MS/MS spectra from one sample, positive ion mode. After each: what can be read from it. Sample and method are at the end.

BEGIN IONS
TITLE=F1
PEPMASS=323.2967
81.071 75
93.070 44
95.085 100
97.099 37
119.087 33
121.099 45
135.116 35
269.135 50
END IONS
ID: Tentative composition C21H39O2+. Observed at 7.9 min.
Assigned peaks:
- m/z 81.071 C6H9+
- m/z 93.070 C7H9+
- m/z 95.085 C7H11+
- m/z 119.087 C9H11+
- m/z 135.116 C10H15+

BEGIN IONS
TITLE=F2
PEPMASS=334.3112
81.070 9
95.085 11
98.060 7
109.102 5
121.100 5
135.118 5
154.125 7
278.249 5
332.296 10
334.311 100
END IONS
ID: Tentative composition C22H40NO+. Observed at 9.0 min.
Assigned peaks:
- m/z 81.070 C6H9+
- m/z 95.085 C7H11+
- m/z 98.060 C5H8NO+
- m/z 109.102 C8H13+
- m/z 121.100 C9H13+
- m/z 135.118 C10H15+
- m/z 278.249 C18H32NO+ loss of C4H8
- m/z 334.311 C22H40NO+ precursor

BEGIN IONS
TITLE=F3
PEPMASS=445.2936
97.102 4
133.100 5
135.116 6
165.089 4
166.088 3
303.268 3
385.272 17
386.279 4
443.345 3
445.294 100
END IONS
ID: Mass differences fit C2H4O2 to 385.272. Low-mass fragments fit 97.102 C7H13+. Tentative formulas, best first: C27H41O5+ 0.43. Observed at 9.1 min.

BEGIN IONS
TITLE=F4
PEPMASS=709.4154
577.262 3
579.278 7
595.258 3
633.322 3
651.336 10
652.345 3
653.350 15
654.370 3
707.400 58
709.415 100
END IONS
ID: Mass differences fit C4H8 to 653.350. Observed at 9.7 min.

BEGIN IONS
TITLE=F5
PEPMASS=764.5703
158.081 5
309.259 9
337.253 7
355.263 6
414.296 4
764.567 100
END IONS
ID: Probably HexCer 36:2;O3, C42H79NO9, as [M+Na]+. This ion alone may not settle the call. Observed at 10.5 min.
Assigned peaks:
- m/z 158.081 C7H12NO3+
- m/z 309.259 C23H33+
- m/z 764.567 C42H79NNaO9+ precursor

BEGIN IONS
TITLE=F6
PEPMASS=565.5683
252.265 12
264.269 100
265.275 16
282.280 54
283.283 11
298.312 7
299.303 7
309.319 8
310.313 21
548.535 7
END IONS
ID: Tentative composition C36H73N2O2+. This ion alone may not settle the call. Observed at 12.0 min.
Assigned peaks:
- m/z 252.265 C17H34N+
- m/z 264.269 C18H34N+
- m/z 282.280 C18H36NO+
- m/z 298.312 C19H40NO+
- m/z 299.303 C18H39N2O+
- m/z 310.313 C20H40NO+
- m/z 548.535 C36H70NO2+ loss of NH3

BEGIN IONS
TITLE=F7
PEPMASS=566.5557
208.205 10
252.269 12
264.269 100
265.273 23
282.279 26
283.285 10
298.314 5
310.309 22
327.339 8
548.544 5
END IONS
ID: A weak lead: Cer 36:1;O2, C36H71NO3, [M+H]+. Observed at 12.0 min.
Assigned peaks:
- m/z 208.205 C14H26N+
- m/z 252.269 C17H34N+
- m/z 264.269 C18H34N+
- m/z 282.279 C18H36NO+
- m/z 310.309 C20H40NO+
- m/z 548.544 C36H70NO2+ loss of H2O

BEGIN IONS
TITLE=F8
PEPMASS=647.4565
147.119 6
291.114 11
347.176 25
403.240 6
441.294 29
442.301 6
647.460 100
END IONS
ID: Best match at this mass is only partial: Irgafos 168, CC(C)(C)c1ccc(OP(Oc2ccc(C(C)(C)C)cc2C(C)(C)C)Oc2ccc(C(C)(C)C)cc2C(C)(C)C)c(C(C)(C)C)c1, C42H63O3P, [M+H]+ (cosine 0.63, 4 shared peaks). Observed at 12.9 min.

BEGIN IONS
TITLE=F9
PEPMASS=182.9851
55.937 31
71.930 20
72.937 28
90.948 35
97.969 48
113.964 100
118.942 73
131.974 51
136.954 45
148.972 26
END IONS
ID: Likely inorganic or metal-containing ion. Observed at 13.5 min.

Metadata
Species: Homo sapiens
MS platform: maXis
Study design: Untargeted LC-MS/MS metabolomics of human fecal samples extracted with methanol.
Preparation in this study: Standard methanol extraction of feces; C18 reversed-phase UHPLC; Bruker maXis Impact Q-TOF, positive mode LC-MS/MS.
Material: feces
Method: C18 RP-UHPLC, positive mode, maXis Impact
Extract: methanol
Project: DDW fecal samples
Tags: human, fecal
